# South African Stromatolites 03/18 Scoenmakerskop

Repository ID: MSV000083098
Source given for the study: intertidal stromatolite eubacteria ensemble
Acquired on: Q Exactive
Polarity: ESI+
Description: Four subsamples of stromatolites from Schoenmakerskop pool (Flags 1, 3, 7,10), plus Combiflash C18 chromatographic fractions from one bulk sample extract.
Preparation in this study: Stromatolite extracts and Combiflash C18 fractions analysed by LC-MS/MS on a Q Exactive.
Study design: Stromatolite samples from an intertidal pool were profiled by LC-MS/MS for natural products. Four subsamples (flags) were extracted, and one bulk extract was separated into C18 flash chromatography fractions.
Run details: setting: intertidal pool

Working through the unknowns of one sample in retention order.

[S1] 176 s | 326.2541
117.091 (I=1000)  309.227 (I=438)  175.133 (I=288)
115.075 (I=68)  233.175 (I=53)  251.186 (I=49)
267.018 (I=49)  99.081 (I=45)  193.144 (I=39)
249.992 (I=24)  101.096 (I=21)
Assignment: [M+NH4]+ of C15H32O6; a weak lead is PPG (5), CC(O)COC(C)COC(C)COC(C)COC(C)CO or something close to it. Likely class: Organooxygen compounds.
Assigned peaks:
- 99.081 C6H11O+
- 115.075 C6H11O2+
- 117.091 C6H13O2+
- 175.133 C9H19O3+
- 233.175 C12H25O4+
- 251.186 C12H27O5+
- 309.227 C15H33O6+
Chance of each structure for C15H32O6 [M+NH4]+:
- PPG (5), CC(O)COC(C)COC(C)COC(C)COC(C)CO: 33%
- OCCCOCCCOCCCOCCCOCCCO: 22%
- CC(O)COCC(C)OCC(C)OCC(C)OCC(C)O (in silico): 6%
- CC(O)COC(C)COCC(C)OCC(C)OCC(C)O: 4%
- CC(O)COCC(C)OC(C)COCC(C)OC(C)CO: 3%
- something else: 32%

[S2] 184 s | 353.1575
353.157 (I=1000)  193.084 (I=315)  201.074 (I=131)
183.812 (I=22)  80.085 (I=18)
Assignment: Best ion formula, uncertain: C16H26NaO7+.
Assigned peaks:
- 193.084 C9H14NaO3+
- 201.074 C7H14NaO5+
- 353.157 precursor

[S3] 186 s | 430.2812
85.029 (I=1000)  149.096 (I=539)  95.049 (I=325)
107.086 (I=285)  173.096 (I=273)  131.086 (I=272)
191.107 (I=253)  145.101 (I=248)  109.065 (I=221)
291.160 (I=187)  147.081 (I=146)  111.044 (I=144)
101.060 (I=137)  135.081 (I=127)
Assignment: Best ion formula, uncertain: C22H40NO7+. A better scan would help confirm this.
Assigned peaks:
- 85.029 C4H5O2+
- 95.049 C6H7O+
- 101.060 C5H9O2+
- 107.086 C8H11+
- 109.065 C7H9O+
- 111.044 C6H7O2+
- 131.086 C10H11+
- 135.081 C9H11O+
- 145.101 C11H13+
- 147.081 C10H11O+
- 149.096 C10H13O+
- 173.096 C12H13O+
- 191.107 C12H15O2+

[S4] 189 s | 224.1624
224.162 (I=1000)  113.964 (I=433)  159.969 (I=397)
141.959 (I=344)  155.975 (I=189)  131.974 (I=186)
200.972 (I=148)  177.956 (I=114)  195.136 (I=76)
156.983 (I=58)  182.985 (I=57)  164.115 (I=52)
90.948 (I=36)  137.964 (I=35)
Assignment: Ion formula C11H23NNaO2+; adduct and structure open. Another ion of the same compound would help confirm this. Much of the strong signal is not assigned to this ion.

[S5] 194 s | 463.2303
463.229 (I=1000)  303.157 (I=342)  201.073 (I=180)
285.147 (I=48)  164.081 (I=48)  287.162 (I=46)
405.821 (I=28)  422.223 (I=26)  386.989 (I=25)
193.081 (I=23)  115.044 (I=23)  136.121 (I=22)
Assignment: Tentative formulas, best first: C23H36NaO8+ 0.28.

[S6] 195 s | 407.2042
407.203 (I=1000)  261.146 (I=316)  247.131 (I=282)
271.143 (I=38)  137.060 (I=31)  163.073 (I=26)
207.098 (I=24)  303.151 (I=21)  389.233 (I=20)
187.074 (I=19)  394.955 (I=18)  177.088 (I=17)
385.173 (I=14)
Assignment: C20H32NaO7+; most likely C20H32O7 as [M+Na]+. No structure assigned.
Assigned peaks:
- 137.060 C8H9O2+
- 163.073 C8H12NaO2+
- 187.074 C10H12NaO2+
- 207.098 C10H16NaO3+
- 247.131 C13H20NaO3+
- 261.146 C14H22NaO3+
- 407.203 precursor
Chance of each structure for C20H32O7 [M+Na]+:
- COC(=O)CC(C)OC1OC2OC3(C)CCC4C(C)CCC(C1C)C24OO3: 36%
- COC(=O)CCCOC1OC2OC3(C)CCC4C(C)CCC(C1C)C24OO3: 5%
- something else: 59%

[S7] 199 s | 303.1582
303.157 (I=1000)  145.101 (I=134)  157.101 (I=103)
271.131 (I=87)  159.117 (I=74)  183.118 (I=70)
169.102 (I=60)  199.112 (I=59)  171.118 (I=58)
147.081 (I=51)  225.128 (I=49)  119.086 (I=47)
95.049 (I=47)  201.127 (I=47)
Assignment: Losses from the precursor: CH4O to 271.131, C6H10O4 to 157.101. Low-mass fragments fit 171.118 C13H15+, 169.102 C13H13+, 159.117 C12H15+, 157.101 C12H13+, 145.101 C11H13+, 119.086 C9H11+, 95.049 C6H7O+.

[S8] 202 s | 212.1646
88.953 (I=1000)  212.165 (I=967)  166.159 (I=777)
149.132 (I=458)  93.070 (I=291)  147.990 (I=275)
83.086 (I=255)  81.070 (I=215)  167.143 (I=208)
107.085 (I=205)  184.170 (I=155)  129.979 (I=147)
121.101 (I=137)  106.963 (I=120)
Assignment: C12H22NO2+; most likely C12H21NO2 as [M+H]+. No structure assigned. A better scan would help confirm this.
Assigned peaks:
- 81.070 C6H9+
- 83.086 C6H11+
- 93.070 C7H9+
- 107.085 C8H11+
- 121.101 C9H13+
- 149.132 C11H17+
- 166.159 C11H20N+
- 167.143 C11H19O+
- 184.170 C11H22NO+
- 212.165 precursor

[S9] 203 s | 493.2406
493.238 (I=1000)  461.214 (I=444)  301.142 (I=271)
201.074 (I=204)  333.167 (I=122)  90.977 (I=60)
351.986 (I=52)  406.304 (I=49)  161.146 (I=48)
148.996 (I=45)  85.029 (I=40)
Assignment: Losses from the precursor: CH4O to 461.214. Low-mass fragments fit 85.029 C4H5O2+.

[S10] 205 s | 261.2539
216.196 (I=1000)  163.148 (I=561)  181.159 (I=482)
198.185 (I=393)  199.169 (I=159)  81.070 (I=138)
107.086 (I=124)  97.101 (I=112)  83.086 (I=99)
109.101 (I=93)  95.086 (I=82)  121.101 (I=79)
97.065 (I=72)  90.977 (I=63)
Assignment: Best ion formula, uncertain: C14H33N2O2+.
Assigned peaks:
- 81.070 C6H9+
- 83.086 C6H11+
- 95.086 C7H11+
- 97.065 C6H9O+
- 97.101 C7H13+
- 107.086 C8H11+
- 109.101 C8H13+
- 121.101 C9H13+
- 198.185 C12H24NO+
- 216.196 C12H26NO2+

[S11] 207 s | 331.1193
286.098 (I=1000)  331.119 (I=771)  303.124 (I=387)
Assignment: C19H15N4O2+; most likely C19H14N4O2 as [M+H]+. No structure assigned.
Assigned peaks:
- 286.098 C18H12N3O+
- 303.124 C18H15N4O+
- 331.119 precursor

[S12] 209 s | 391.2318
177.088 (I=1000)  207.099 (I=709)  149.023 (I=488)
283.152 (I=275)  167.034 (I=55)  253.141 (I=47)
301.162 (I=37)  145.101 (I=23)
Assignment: [M+H]+ of C15H30N6O6, probably Hexa(methoxymethyl)melamine, COCN(COC)c1nc(N(COC)COC)nc(N(COC)COC)n1. Likely class: Organonitrogen compounds.
Assigned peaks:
- 149.023 C8H5O3+
- 167.034 C8H7O4+
- 177.088 C7H9N6+
- 207.099 C8H11N6O+
Chance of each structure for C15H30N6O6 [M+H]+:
- Hexa(methoxymethyl)melamine, COCN(COC)c1nc(N(COC)COC)nc(N(COC)COC)n1: 78%
- something else: 22%

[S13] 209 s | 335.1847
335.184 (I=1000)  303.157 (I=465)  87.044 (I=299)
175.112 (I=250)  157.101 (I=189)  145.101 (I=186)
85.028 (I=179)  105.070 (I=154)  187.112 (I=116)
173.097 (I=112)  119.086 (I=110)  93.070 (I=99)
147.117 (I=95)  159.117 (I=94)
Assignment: Low-mass fragments fit 159.117 C12H15+, 157.101 C12H13+, 147.117 C11H15+, 145.101 C11H13+, 119.086 C9H11+, 105.070 C8H9+, 93.070 C7H9+, 87.044 C4H7O2+, 85.028 C4H5O2+.

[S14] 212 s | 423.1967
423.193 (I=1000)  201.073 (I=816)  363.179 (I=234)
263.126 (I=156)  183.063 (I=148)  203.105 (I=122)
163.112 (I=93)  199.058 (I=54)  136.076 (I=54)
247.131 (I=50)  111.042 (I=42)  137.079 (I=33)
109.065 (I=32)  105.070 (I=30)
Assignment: Low-mass fragments fit 163.112 C11H15O+, 136.076 C8H10NO+.

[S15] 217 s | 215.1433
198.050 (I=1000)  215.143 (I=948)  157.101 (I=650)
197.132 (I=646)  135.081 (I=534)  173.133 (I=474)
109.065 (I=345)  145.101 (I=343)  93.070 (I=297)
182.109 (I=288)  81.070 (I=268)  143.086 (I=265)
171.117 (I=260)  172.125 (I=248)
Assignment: Ion formula C15H19O+; adduct and structure open. Likely class: Prenol lipids.
Assigned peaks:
- 81.070 C6H9+
- 93.070 C7H9+
- 109.065 C7H9O+
- 135.081 C9H11O+
- 143.086 C11H11+
- 145.101 C11H13+
- 157.101 C12H13+
- 171.117 C13H15+
- 172.125 C13H16+•
- 173.133 C13H17+
- 182.109 C14H14+•
- 197.132 C15H17+
- 215.143 precursor

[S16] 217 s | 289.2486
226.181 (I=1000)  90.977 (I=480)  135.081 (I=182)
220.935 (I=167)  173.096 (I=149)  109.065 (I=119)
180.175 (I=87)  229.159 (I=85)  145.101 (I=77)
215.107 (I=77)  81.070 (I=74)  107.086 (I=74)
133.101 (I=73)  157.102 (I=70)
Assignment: Low-mass fragments fit 81.070 C6H9+.

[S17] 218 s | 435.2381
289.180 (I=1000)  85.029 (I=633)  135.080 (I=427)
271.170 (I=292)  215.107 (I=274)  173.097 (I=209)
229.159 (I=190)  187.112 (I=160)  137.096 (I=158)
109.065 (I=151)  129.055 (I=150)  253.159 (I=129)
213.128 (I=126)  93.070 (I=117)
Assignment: Losses from the precursor: C6H10O4 to 289.180. Tentative formulas, best first: C24H35O7+ 0.84. Top candidate: [M+H]+ of C24H34O7. Under C24H35O7+: fragment formulas: 289.180 C18H25O3+, 271.170 C18H23O2+, 253.159 C18H21O+, 229.159 C16H21O+, 215.107 C14H15O2+, 213.128 C15H17O+, 187.112 C13H15O+, 173.097 C12H13O+, 137.096 C9H13O+, 135.080 C9H11O+, 129.055 C6H9O3+, 109.065 C7H9O+, 93.070 C7H9+, 85.029 C4H5O2+.

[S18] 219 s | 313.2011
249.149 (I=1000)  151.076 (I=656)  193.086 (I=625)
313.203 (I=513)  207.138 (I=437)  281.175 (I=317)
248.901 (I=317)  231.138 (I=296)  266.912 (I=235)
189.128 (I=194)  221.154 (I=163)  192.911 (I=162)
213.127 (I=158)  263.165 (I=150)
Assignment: Losses from the precursor: CH4O to 281.175. Tentative formulas, best first: C17H29O5+ 0.77. Under C17H29O5+: main product ions: 281.175 C16H25O4+, 263.165 C16H23O3+, 249.149 C15H21O3+, 231.138 C15H19O2+, 221.154 C14H21O2+, 213.127 C15H17O+, 207.138 C13H19O2+, 151.076 C9H11O2+.

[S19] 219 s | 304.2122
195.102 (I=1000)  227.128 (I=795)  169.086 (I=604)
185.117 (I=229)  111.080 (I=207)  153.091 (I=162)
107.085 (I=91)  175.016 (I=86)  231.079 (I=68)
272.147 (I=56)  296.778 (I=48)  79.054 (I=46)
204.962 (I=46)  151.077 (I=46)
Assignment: Best ion formula, uncertain: C15H30NO5+. Much of the strong signal is not assigned to this ion.

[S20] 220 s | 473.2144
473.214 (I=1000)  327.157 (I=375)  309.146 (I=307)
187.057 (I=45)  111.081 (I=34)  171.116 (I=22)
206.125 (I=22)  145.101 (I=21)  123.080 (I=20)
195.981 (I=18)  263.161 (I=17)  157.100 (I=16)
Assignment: C24H34NaO8+; most likely C24H34O8 as [M+Na]+. No structure assigned.
Assigned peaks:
- 111.081 C7H11O+
- 123.080 C8H11O+
- 145.101 C11H13+
- 171.116 C13H15+
- 187.057 C6H12NaO5+
- 263.161 C14H24NaO3+
- 309.146 C18H22NaO3+
- 327.157 C18H24NaO4+
- 473.214 precursor

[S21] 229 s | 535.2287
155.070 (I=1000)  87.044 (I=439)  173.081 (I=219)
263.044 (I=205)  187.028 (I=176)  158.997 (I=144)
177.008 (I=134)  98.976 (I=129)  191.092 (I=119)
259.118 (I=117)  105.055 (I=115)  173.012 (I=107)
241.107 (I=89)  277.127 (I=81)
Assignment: Low-mass fragments fit 155.070 C8H11O3+, 105.055 C4H9O3+, 87.044 C4H7O2+.

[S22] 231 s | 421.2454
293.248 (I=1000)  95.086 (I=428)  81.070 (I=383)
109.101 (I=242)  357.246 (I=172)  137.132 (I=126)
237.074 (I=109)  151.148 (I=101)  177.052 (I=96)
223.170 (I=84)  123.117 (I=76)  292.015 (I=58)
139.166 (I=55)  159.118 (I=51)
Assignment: Low-mass fragments fit 151.148 C11H19+, 137.132 C10H17+, 123.117 C9H15+, 109.101 C8H13+, 95.086 C7H11+, 81.070 C6H9+. Tentative formulas, best first: C21H33N4O5+ 0.15.

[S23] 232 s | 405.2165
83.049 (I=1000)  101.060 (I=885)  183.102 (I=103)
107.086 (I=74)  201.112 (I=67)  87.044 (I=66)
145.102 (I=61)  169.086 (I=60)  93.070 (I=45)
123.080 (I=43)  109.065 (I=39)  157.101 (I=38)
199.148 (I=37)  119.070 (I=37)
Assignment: Low-mass fragments fit 169.086 C9H13O3+, 145.102 C11H13+, 107.086 C8H11+, 101.060 C5H9O2+, 87.044 C4H7O2+, 83.049 C5H7O+. Tentative formulas, best first: C17H33N4O5S+ 0.19.

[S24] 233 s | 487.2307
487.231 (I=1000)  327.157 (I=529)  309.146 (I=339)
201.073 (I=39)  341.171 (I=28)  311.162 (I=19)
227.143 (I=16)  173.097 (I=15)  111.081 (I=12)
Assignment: Not annotated.

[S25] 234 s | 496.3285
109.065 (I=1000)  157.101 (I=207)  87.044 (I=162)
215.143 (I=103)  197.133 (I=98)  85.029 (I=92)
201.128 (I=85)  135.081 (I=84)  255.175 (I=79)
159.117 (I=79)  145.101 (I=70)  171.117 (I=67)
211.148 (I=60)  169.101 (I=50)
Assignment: Tentative formulas, best first: C27H46NO7+ 0.56. Under C27H46NO7+: peaks explained: 255.175 C18H23O+, 215.143 C15H19O+, 211.148 C16H19+, 201.128 C14H17O+, 197.133 C15H17+, 171.117 C13H15+, 169.101 C13H13+, 159.117 C12H15+, 157.101 C12H13+, 145.101 C11H13+, 135.081 C9H11O+, 109.065 C7H9O+, 87.044 C4H7O2+, 85.029 C4H5O2+.

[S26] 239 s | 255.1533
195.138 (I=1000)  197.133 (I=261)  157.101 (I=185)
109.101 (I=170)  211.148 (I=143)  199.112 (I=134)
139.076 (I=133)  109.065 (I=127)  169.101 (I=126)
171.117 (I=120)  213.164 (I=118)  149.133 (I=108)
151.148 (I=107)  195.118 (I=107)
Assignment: Low-mass fragments fit 151.148 C11H19+, 149.133 C11H17+, 109.101 C8H13+, 109.065 C7H9O+.

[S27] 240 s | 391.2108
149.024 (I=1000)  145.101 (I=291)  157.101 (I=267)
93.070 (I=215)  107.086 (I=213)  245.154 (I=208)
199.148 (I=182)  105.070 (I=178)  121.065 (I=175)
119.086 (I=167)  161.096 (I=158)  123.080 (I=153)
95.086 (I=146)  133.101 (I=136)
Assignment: Losses from the precursor: C6H10O4 to 245.154. Low-mass fragments fit 157.101 C12H13+, 145.101 C11H13+, 133.101 C10H13+, 123.080 C8H11O+, 121.065 C8H9O+, 119.086 C9H11+, 107.086 C8H11+, 105.070 C8H9+, 95.086 C7H11+, 93.070 C7H9+. Tentative formulas, best first: C22H31O6+ 0.48.

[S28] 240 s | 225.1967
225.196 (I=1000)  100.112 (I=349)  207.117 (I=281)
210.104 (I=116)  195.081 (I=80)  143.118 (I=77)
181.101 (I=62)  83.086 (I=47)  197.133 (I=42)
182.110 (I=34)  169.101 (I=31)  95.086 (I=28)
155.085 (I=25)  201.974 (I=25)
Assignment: [M+H]+ of C13H24N2O, probably Dicyclohexylurea, O=C(NC1CCCCC1)NC1CCCCC1.

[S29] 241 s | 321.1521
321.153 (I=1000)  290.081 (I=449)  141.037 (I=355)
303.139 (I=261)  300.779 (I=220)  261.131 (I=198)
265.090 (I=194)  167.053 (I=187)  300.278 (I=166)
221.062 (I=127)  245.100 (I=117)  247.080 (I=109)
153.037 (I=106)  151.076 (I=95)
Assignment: Losses from the precursor: C4H8 to 265.090, C2H4O2 to 261.131. Low-mass fragments fit 151.076 C9H11O2+.
